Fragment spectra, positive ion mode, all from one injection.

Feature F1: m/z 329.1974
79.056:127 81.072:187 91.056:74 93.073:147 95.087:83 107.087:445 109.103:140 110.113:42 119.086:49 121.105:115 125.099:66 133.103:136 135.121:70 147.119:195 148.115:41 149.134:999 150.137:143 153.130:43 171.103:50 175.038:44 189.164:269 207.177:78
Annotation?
Ion C17H29O6+, likely [M+H]+ of C17H28O6; structure open. This scan alone may not settle the call. Estimated probability 0.88. tR 224 s.
Fragment ions: 171.103 C9H15O3+; 153.130 C10H17O+; 149.134 C11H17+; 147.119 C11H15+; 119.086 C9H11+; 107.087 C8H11+; 95.087 C7H11+; 79.056 C6H7+

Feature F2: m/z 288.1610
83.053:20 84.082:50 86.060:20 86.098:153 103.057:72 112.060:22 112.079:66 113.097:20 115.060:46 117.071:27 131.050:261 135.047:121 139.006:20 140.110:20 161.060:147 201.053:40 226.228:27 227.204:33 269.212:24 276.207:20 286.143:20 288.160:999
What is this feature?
The ion is C17H22NO3+. This scan alone may not settle the call. tR 224 s.

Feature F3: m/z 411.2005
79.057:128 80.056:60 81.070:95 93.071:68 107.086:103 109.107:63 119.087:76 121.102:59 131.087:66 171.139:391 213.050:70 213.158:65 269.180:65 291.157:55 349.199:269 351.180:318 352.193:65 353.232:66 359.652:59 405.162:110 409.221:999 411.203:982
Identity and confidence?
Ion formula probably C19H32NaO8+. tR 224 s.

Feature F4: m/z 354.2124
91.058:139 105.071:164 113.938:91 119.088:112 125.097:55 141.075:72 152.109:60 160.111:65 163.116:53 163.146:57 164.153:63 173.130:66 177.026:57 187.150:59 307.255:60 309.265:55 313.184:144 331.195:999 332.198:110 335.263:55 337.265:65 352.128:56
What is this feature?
Ion formula probably C15H32NO8+. The call may need more than this one scan. Much of the strong signal is not assigned to this ion. tR 225 s.

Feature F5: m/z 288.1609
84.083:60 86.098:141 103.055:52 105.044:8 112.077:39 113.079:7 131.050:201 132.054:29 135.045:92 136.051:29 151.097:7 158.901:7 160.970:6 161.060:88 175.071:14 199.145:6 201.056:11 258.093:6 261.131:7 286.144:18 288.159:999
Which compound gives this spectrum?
By mass alone: 112.077 C6H10NO+, 103.055 C8H7+. No formula scored well. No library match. tR 225 s.

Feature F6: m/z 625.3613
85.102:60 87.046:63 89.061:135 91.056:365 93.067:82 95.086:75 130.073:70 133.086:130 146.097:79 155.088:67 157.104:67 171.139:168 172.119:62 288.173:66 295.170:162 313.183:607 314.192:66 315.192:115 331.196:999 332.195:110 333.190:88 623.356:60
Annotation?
Ion formula probably C34H57O6S2+. Estimated probability 0.89. tR 225 s.
Fragment ions: 333.190 C20H29O2S+; 331.196 C17H31O4S+; 313.183 C20H25O3+; 295.170 C20H23O2+; 171.139 C10H19O2+; 95.086 C7H11+; 85.102 C6H13+

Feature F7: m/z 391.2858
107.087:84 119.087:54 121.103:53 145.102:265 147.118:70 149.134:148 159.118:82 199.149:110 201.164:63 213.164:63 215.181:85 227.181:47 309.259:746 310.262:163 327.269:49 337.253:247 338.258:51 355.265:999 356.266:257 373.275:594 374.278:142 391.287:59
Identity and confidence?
Tentatively 12-Ketolithocholic acid, CC(CCC(=O)O)C1CCC2C3CCC4CC(O)CCC4(C)C3CC(=O)C12C (C24H38O4, [M+H]+). tR 226 s.

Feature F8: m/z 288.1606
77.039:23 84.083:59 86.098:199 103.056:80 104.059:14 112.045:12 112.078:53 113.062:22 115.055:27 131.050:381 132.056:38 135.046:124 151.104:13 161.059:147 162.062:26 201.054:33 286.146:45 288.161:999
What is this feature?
Ion C17H22NO3+, likely [M+H]+ of C17H21NO3; structure open. This scan alone may not settle the call. Estimated probability 0.87. tR 226 s.
Chance of each structure for C17H21NO3 [M+H]+: 0.12 5-(1,3-benzodioxol-5-yl)-1-piperidin-1-ylpent-4-en-1-one, O=C(CCC=Cc1ccc2c(c1)OCO2)N1CCCCC1 (in silico); 0.88 none of these
Fragment ions: 288.161 C17H22NO3+ precursor; 135.046 C8H7O2+; 131.050 C9H7O+; 115.055 C9H7+; 86.098 C5H12N+; 77.039 C6H5+

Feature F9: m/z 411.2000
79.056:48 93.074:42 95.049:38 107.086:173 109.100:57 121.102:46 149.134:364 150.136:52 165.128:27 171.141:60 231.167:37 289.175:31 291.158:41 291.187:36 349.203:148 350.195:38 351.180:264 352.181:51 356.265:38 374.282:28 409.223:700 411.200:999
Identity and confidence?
Ion C19H32NaO8+, likely [M+Na]+ of C19H32O8; structure open. Estimated probability 0.87. tR 226 s.
Fragment ions: 411.200 C19H32NaO8+ precursor; 351.180 C17H28NaO6+; 349.203 C18H30NaO5+; 149.134 C11H17+; 121.102 C9H13+; 107.086 C8H11+; 79.056 C6H7+

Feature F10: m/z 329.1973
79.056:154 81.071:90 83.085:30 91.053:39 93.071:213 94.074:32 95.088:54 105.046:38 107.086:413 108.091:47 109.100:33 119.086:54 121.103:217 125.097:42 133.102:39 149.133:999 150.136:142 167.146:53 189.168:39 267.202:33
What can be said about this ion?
Ion C17H29O6+, likely [M+H]+ of C17H28O6; structure open. Estimated probability 0.88. tR 227 s.
Fragment ions: 149.133 C11H17+; 125.097 C8H13O+; 121.103 C9H13+; 119.086 C9H11+; 107.086 C8H11+; 93.071 C7H9+; 81.071 C6H9+

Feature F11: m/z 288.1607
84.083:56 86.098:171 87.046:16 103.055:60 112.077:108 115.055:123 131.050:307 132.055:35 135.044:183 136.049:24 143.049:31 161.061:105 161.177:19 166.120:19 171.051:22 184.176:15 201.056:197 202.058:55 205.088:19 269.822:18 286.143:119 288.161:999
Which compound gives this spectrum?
Ion C17H22NO3+, likely [M+H]+ of C17H21NO3; structure open. Class: Benzodioxoles. This scan alone may not settle the call. Estimated probability 0.87. tR 227 s.
Chance of each structure for C17H21NO3 [M+H]+: 0.12 5-(1,3-benzodioxol-5-yl)-1-piperidin-1-ylpent-4-en-1-one, O=C(CCC=Cc1ccc2c(c1)OCO2)N1CCCCC1 (in silico); 0.88 none of these
Fragment ions: 288.161 C17H22NO3+ precursor; 205.088 C12H13O3+; 201.056 C12H9O3+; 161.061 C10H9O2+; 135.044 C8H7O2+; 131.050 C9H7O+; 115.055 C9H7+; 112.077 C6H10NO+; 103.055 C8H7+

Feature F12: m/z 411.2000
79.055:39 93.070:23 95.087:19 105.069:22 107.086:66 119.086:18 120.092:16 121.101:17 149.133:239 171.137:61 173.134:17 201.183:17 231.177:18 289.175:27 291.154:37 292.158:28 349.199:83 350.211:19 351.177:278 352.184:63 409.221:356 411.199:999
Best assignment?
By mass alone: 149.133 C11H17+, 107.086 C8H11+, 95.087 C7H11+, 93.070 C7H9+, 79.055 C6H7+. No formula scored well. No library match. tR 227 s.

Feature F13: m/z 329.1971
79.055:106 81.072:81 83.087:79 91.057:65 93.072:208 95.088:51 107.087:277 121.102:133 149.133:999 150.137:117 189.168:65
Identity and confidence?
Ion C17H29O6+, likely [M+H]+ of C17H28O6; structure open. This scan alone may not settle the call. Estimated probability 0.88. tR 228 s.
Fragment ions: 149.133 C11H17+; 121.102 C9H13+; 107.087 C8H11+; 83.087 C6H11+; 79.055 C6H7+

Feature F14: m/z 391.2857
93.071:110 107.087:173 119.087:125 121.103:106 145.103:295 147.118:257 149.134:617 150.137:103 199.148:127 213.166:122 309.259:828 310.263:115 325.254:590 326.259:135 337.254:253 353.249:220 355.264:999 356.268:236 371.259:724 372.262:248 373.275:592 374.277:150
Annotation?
The ion is C24H39O4+. tR 228 s.

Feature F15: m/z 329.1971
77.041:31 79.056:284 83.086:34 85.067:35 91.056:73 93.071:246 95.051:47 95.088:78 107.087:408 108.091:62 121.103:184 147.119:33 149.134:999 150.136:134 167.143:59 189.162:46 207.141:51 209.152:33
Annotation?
Ion C17H29O6+, likely [M+H]+ of C17H28O6; structure open. This scan alone may not settle the call. Estimated probability 0.88. tR 229 s.
Fragment ions: 149.134 C11H17+; 121.103 C9H13+; 107.087 C8H11+; 95.051 C6H7O+; 93.071 C7H9+

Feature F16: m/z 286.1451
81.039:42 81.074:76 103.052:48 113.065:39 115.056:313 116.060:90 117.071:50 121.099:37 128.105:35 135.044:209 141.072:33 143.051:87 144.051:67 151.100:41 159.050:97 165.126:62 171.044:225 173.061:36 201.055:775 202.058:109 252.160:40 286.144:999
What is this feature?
By mass alone: 117.071 C9H9+, 115.056 C9H7+. No formula scored well. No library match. tR 229 s.

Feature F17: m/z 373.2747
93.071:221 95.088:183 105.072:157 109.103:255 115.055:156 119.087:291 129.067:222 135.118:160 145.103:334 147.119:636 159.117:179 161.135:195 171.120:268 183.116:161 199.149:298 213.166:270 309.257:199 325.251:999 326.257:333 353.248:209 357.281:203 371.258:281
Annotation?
The ion is C24H37O3+. This scan alone may not settle the call. tR 229 s.

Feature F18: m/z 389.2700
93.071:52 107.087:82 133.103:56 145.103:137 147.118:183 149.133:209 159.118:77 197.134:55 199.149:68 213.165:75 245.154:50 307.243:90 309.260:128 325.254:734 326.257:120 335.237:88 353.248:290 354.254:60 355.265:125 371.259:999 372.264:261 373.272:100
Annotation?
The ion is C24H37O4+. tR 229 s.

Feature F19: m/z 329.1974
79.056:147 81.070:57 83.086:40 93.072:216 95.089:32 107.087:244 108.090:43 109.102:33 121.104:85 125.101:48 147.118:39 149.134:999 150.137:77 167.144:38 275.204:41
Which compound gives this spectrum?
Ion C17H29O6+, likely [M+H]+ of C17H28O6; structure open. This scan alone may not settle the call. Estimated probability 0.88. tR 229 s.
Fragment ions: 149.134 C11H17+; 107.087 C8H11+; 93.072 C7H9+; 81.070 C6H9+

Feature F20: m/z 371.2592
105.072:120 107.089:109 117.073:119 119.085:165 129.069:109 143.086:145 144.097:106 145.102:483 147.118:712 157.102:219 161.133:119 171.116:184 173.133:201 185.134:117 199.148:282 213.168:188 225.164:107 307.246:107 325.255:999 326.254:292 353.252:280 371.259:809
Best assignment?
Precursor loses CH2O2 to 325.255. Candidate ion formulas, none certain: C24H35O3+ 0.85. If C24H35O3+: main product ions: 325.255 C23H33O+, 185.134 C14H17+, 173.133 C13H17+, 161.133 C12H17+, 157.102 C12H13+, 147.118 C11H15+, 145.102 C11H13+, 143.086 C11H11+. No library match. tR 229 s.

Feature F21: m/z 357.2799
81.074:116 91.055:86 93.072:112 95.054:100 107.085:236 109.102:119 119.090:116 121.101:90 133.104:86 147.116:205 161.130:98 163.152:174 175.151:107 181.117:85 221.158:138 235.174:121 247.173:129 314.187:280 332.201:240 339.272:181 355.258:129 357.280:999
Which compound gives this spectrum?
Ion formula probably C24H37O2+. tR 230 s.

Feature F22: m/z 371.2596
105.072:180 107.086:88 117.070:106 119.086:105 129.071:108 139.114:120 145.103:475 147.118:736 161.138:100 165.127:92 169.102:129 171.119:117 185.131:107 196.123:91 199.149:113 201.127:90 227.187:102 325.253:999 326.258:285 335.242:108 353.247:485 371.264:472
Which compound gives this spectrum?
The ion is C24H35O3+. This scan alone may not settle the call. tR 230 s.

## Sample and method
Sample origin: Homo sapiens
MS platform: maXis
Treatment: diet with fewer than 10 types of plants
Method: maXis QTOF LC-MS
Data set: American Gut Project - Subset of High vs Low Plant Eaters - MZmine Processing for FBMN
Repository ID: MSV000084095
